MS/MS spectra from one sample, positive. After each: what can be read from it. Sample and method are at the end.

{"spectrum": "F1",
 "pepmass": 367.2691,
 "ions": {"84.083": 87,"112.111": [472, "C7H14N+"],"113.114": 54,"123.043": [178, "C7H7O2+"],"129.138": [305, "C7H17N2+"],"146.061": 37,"165.055": [83, "C9H9O3+"],"222.110": [999, "C12H16NO3+"],"223.114": 75,"293.183": [310, "C16H25N2O3+"],"294.184": 39}}
Call: Tentatively NCCCNCCCCNCCCNC(=O)CCc1ccc(O)c(O)c1 or a related isomer (C19H34N4O3, [M+H]+). Estimated probability 0.53. RT 1.6 min.
Candidates for C19H34N4O3 [M+H]+, with the chance of each: NCCCNCCCCNCCCNC(=O)CCc1ccc(O)c(O)c1, p=0.45; NCCCNCCCCN(CCCN)C(=O)CCc1ccc(O)c(O)c1, p=0.05; other, p=0.50

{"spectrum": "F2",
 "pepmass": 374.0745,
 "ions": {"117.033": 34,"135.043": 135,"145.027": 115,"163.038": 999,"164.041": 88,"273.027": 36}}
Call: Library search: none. No confident formula. RT 2.2 min.

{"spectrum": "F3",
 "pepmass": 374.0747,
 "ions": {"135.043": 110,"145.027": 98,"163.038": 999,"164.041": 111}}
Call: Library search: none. Formula candidates: C20H12N3O5+ 0.15. RT 2.0 min.

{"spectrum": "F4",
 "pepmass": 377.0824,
 "ions": {"123.043": [214, "C7H7O2+"],"135.042": [323, "C8H7O2+"],"144.080": 191,"145.028": [285, "C9H5O2+"],"163.038": [999, "C9H7O3+"],"164.040": 209,"165.053": [270, "C9H9O3+"],"185.013": 108,"215.050": [94, "C7H12NaO6+"],"218.994": 123,"228.101": 94,"255.016": 150,"272.091": 191,"273.023": [156, "C10H9O9+"],"274.104": 158,"300.086": 202,"342.095": 111,"377.081": [484, "precursor"]}}
Call: Likely Chlorogenic Acid, O=C(C=Cc1ccc(O)c(O)c1)OC1CC(O)(C(=O)O)CC(O)C1O or a close isomer (C16H18O9, [M+Na]+). Estimated probability 0.81. RT 2.2 min.
Candidates for C16H18O9 [M+Na]+, with the chance of each: Chlorogenic Acid, O=C(C=Cc1ccc(O)c(O)c1)OC1CC(O)(C(=O)O)CC(O)C1O, p=0.22; 1-Caffeoylquinic acid, O=C(C=Cc1ccc(O)c(O)c1)OC1(C(=O)O)CC(O)C(O)C(O)C1, p=0.09; Cryptochlorogenic acid, O=C(C=Cc1ccc(O)c(O)c1)OC1C(O)CC(O)(C(=O)O)CC1O, p=0.06; O=C(C=Cc1ccc(O)c(O)c1)OC(=O)C1(O)CC(O)C(O)C(O)C1, p=0.04; other, p=0.59

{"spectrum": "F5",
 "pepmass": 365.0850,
 "ions": {"157.049": 37,"165.018": [214, "C8H5O4+"],"167.032": [999, "C8H7O4+"],"168.037": 75,"288.059": 222,"315.049": [45, "C16H11O7+"]}}
Call: Ion formula probably C17H17O9+. Estimated probability 0.67. RT 2.3 min.

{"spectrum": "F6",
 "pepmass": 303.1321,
 "ions": {"182.081": 37,"195.090": [999, "C13H11N2+"],"196.093": 113,"206.085": 36,"207.089": [84, "C14H11N2+"],"208.095": 30,"224.095": 51,"225.101": [42, "C14H13N2O+"],"285.122": [340, "C16H17N2O3+"],"286.127": 61,"303.135": [57, "precursor"]}}
Call: [M+H]+ of C16H18N2O4; best candidate, uncertain: Aspergillspin B, OCC(O)C(O)CC(O)c1nccc2c1[nH]c1ccccc12. Likely class: Harmala alkaloids. Estimated probability 0.63. RT 2.2 min.
Candidates for C16H18N2O4 [M+H]+, with the chance of each: Aspergillspin B, OCC(O)C(O)CC(O)c1nccc2c1[nH]c1ccccc12, p=0.63; other, p=0.37

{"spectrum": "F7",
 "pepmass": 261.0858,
 "ions": {"115.053": [51, "C9H7+"],"142.064": [233, "C10H8N+"],"145.074": [49, "C9H9N2+"],"170.059": [999, "C11H8NO+"],"171.062": 85,"188.069": [298, "C11H10NO2+"]}}
Call: [M+H]+ of C13H12N2O4; best candidate, uncertain: O=C(O)C1Cc2c([nH]c3ccccc23)C(C(=O)O)N1. Estimated probability 0.59. RT 1.8 min.
Candidates for C13H12N2O4 [M+H]+, with the chance of each: O=C(O)C1Cc2c([nH]c3ccccc23)C(C(=O)O)N1, p=0.59; other, p=0.41

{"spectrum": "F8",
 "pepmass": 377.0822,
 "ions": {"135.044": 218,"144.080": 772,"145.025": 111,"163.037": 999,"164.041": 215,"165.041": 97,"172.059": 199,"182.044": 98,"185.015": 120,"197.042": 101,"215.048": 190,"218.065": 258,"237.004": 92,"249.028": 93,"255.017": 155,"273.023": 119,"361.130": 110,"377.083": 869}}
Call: Chlorogenic Acid, O=C(C=Cc1ccc(O)c(O)c1)OC1CC(O)(C(=O)O)CC(O)C1O or a close isomer (C16H18O9, [M+Na]+). RT 2.0 min.

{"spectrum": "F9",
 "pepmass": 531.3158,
 "ions": {"165.053": 38,"222.111": [847, "C12H16NO3+"],"223.114": 119,"293.185": [999, "C16H25N2O3+"],"294.188": 188,"531.316": [286, "precursor"]}}
Call: [M+H]+ of C28H42N4O6, probably Kukoamine A, O=C(CCc1ccc(O)c(O)c1)NCCCNCCCCNCCCNC(=O)CCc1ccc(O)c(O)c1. Estimated probability 0.80. RT 1.6 min.
Candidates for C28H42N4O6 [M+H]+, with the chance of each: Kukoamine A, O=C(CCc1ccc(O)c(O)c1)NCCCNCCCCNCCCNC(=O)CCc1ccc(O)c(O)c1, p=0.80; Kukoamine B, NCCCN(CCCCNCCCNC(=O)CCc1ccc(O)c(O)c1)C(=O)CCc1ccc(O)c(O)c1, p=0.14; other, p=0.06

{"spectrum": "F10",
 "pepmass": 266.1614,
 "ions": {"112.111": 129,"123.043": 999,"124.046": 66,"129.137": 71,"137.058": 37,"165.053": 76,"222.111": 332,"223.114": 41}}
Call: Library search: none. No confident formula. Small ions: 129.137 C7H17N2+, 112.111 C7H14N+. RT 1.6 min.

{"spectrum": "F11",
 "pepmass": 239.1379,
 "ions": {"117.033": [257, "C8H5O+"],"124.989": 301,"135.043": [514, "C8H7O2+"],"143.000": 250,"145.026": 289,"147.089": 306,"148.096": [165, "C6H14NO3+"],"149.104": 192,"161.010": 154,"161.105": [610, "C10H13N2+"],"163.037": 999,"164.042": 138,"173.105": [168, "C11H13N2+"],"175.121": [547, "C11H15N2+"],"203.116": [402, "C12H15N2O+"],"221.127": [209, "C12H17N2O2+"],"231.016": 234,"239.136": [147, "precursor"]}}
Call: Likely formula C12H18N2O3 ([M+H]+, ion C12H19N2O3+). Estimated probability 0.93. RT 2.1 min.
Candidates for C12H18N2O3 [M+H]+, with the chance of each: OCC(O)C(O)Cc1cnc2c(n1)CCCC2 (in silico), p=0.13; Cc1cc(C2CC(O)C(CO)O2)c(C)nc1N, p=0.04; other, p=0.83

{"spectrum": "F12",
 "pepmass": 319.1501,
 "ions": {"132.042": 62,"150.055": [50, "C8H8NO2+"],"151.061": [95, "C6H7N4O+"],"187.088": 44,"230.090": [74, "C12H12N3O2+"],"231.075": [287, "C12H11N2O3+"],"232.074": 44,"233.140": 71,"242.088": 40,"258.071": 35,"259.119": 417,"277.128": [999, "C13H17N4O3+"],"278.130": 110,"284.112": [144, "C14H14N5O2+"],"285.120": 40,"286.071": 38,"302.123": [305, "C14H16N5O3+"],"319.150": [86, "precursor"]}}
Call: Ion formula probably C14H19N6O3+. Estimated probability 0.77. RT 2.1 min.

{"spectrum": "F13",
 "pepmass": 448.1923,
 "ions": {"132.043": 34,"230.090": [44, "C12H12N3O2+"],"259.117": 999,"260.120": 164,"284.113": 194,"285.116": 37,"301.139": 106,"302.124": 303,"303.126": 55,"406.171": [243, "C18H24N5O6+"],"407.174": 53,"448.192": [410, "precursor"]}}
Call: [M+H]+ of C19H25N7O6; best candidate, uncertain: NC1=NC2NCC(CNc3ccc(C(=O)NC(CCC(=O)O)C(=O)O)cc3)NC2C(=O)N1. Estimated probability 0.59. RT 1.9 min.
Candidates for C19H25N7O6 [M+H]+, with the chance of each: NC1=NC2NCC(CNc3ccc(C(=O)NC(CCC(=O)O)C(=O)O)cc3)NC2C(=O)N1, p=0.59; other, p=0.41

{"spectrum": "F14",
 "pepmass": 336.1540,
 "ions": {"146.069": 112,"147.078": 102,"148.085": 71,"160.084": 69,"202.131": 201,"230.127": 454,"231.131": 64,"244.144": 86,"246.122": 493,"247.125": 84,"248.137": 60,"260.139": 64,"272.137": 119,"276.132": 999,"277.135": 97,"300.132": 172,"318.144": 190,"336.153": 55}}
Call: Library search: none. Formula candidates: C16H22N3O5+ 0.85. Top candidate: [M+H]+ of C16H21N3O5. Assuming C16H22N3O5+: assigned ions: 318.144 C16H20N3O4+, 300.132 C16H18N3O3+, 276.132 C14H18N3O3+, 272.137 C15H18N3O2+, 248.137 C13H18N3O2+, 246.122 C13H16N3O2+, 244.144 C14H18N3O+, 230.127 C13H16N3O+, 202.131 C12H16N3+, 160.084 C9H10N3+, 148.085 C8H10N3+, 146.069 C8H8N3+. Mass differences fit H2O to 318.144, 2 H2O to 300.132, C2H4O2 to 276.132, CH2O2 + H2O to 272.137. RT 2.3 min.

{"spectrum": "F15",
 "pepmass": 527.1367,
 "ions": {"163.037": [56, "C9H7O3+"],"165.017": [195, "C8H5O4+"],"167.032": [999, "C8H7O4+"],"168.036": 96,"193.012": [50, "C9H5O5+"],"220.094": 71,"222.111": 121,"288.061": 189,"289.066": 32,"291.169": 81,"293.184": 133,"315.048": [95, "C16H11O7+"],"319.078": [48, "C16H15O7+"],"333.061": [58, "C9H17O13+"],"347.074": [310, "C17H15O8+"],"348.078": 61}}
Call: Likely formula C23H26O14 ([M+H]+, ion C23H27O14+). Estimated probability 0.88. RT 2.3 min.

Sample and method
Sample origin: Solanum tuberosum
Mass spectrometer: maXis
Preparation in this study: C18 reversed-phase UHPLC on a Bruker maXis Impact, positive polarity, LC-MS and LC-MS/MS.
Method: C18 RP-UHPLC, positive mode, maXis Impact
Dataset: Food potato 2018
Keywords: Food, potato
